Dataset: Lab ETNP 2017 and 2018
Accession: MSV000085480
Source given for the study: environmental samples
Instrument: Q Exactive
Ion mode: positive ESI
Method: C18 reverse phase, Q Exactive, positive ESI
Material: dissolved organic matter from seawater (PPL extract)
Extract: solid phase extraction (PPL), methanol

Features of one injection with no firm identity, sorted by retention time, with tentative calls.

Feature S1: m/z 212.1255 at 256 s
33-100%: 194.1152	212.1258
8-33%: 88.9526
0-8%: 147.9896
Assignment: Tentative composition C9H19NNaO3+.
Annotated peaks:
194.1152 C9H17NNaO2+ (loss of H2O)
212.1258 precursor

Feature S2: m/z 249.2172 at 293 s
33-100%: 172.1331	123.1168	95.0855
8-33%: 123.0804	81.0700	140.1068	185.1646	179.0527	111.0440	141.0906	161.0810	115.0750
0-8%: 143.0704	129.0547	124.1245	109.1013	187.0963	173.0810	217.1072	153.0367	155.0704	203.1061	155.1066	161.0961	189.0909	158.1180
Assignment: Formula candidates: C12H29N2O3+ 0.28.

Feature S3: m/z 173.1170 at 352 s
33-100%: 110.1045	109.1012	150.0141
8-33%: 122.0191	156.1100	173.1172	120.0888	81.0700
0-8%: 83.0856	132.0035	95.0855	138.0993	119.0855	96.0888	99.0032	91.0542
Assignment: The ion is C9H17O3+. Another ion of the same compound would help confirm this. Much of the strong signal is not assigned to this ion.

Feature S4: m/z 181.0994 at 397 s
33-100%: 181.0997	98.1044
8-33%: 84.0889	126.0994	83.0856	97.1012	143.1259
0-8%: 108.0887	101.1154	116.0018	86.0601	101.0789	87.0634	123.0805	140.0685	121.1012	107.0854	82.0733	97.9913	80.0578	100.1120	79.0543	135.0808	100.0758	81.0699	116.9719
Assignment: By mass alone: 107.0854 C8H11+.

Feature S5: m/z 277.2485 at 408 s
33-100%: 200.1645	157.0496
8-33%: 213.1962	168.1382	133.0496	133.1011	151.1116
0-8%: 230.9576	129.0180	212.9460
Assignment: No annotation.

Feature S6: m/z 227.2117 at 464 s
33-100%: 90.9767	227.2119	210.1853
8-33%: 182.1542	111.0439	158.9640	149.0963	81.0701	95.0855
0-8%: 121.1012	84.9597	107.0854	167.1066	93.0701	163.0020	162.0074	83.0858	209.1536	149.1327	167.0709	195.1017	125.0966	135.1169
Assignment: Likely formula C13H26N2O ([M+H]+, ion C13H27N2O+).

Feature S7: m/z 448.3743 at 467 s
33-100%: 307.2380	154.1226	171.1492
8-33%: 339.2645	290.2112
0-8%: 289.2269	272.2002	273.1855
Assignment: By mass alone: 171.1492 C9H19N2O+, 154.1226 C9H16NO+.

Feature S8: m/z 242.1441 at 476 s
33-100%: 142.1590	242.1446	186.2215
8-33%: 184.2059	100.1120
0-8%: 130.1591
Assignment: No confident match or formula.

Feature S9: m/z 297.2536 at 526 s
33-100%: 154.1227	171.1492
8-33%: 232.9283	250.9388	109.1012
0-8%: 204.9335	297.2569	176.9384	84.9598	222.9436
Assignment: By mass alone: 171.1492 C9H19N2O+, 154.1227 C9H16NO+, 109.1012 C8H13+. Formula candidates: C17H33N2O2+ 0.21.

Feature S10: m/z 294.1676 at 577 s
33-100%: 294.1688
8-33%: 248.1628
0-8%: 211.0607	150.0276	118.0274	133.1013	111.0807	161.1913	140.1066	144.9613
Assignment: Tentative composition C14H25NNaO4+. Another ion of the same compound would help confirm this.
Annotated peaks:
111.0807 C7H11O+ (loss of C7H14NNaO3)
133.1013 C10H13+ (loss of C4H12NNaO4)
140.1066 C8H14NO+ (loss of C6H11NaO3)
248.1628 C13H23NNaO2+ (loss of CH2O2)
294.1688 precursor

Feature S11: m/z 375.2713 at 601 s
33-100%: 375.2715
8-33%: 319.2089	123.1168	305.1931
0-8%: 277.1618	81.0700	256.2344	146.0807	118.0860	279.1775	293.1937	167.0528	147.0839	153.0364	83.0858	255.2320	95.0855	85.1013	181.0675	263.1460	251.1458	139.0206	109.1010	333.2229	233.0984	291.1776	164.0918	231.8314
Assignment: Mass differences fit C4H8 to 319.2089. By mass alone: 164.0918 C6H14NO4+, 146.0807 C6H12NO3+, 123.1168 C9H15+, 118.0860 C5H12NO2+, 109.1010 C8H13+, 95.0855 C7H11+, 85.1013 C6H13+, 83.0858 C6H11+, 81.0700 C6H9+.

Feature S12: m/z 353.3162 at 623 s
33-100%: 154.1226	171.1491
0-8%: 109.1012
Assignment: Likely formula C21H40N2O2 ([M+H]+, ion C21H41N2O2+).
Annotated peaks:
109.1012 C8H13+
154.1226 C9H16NO+ (loss of C12H25NO)
171.1491 C9H19N2O+ (loss of C12H22O)

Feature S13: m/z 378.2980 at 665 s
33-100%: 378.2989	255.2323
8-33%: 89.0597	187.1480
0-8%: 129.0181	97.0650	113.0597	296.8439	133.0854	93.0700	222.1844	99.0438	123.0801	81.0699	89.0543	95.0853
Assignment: Tentative composition C21H41NNaO3+. Another ion of the same compound would help confirm this.
Annotated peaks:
81.0699 C6H9+
93.0700 C7H9+
95.0853 C7H11+
97.0650 C6H9O+
99.0438 C5H7O2+
113.0597 C6H9O2+
123.0801 C8H11O+
187.1480 C14H19+ (loss of C7H22NNaO3)
222.1844 C14H24NO+ (loss of C7H17NaO2)
255.2323 C16H31O2+ (loss of C5H10NNaO)
378.2989 precursor
